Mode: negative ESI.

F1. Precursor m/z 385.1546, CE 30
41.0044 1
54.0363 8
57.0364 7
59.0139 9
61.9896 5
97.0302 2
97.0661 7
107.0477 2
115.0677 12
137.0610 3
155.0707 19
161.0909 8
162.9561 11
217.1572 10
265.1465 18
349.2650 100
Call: By mass alone: 97.0661 C6H9O-, 59.0139 C2H3O2-. No formula scored well. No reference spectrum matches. The spectrum may be mixed. Observed at 82 s.

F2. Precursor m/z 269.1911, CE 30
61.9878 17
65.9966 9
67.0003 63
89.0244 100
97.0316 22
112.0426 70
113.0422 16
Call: Tentative composition C19H25O-. Possibly formed in the source. Some main peaks are unassigned, so the spectrum may be mixed. Observed at 82 s.

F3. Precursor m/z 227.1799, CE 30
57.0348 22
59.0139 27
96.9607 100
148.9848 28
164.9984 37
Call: No formula scored well. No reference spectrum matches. The spectrum may be mixed. Observed at 84 s.

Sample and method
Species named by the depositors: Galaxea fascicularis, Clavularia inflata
Acquired on: ABI Sciex 6600 TripleTOF
Study design: Two symbiotic corals, the stony coral Galaxea fascicularis and the soft coral Clavularia inflata, were exposed to acute heat stress (33 °C for 72 h) or kept at 27 °C. Whole holobiont metabolomes were compared to identify lineage-specific thermal responses.
Time: 72 h
Material: whole coral holobiont
Treatment: control (27 °C)
Method: HILIC, negative mode
Study: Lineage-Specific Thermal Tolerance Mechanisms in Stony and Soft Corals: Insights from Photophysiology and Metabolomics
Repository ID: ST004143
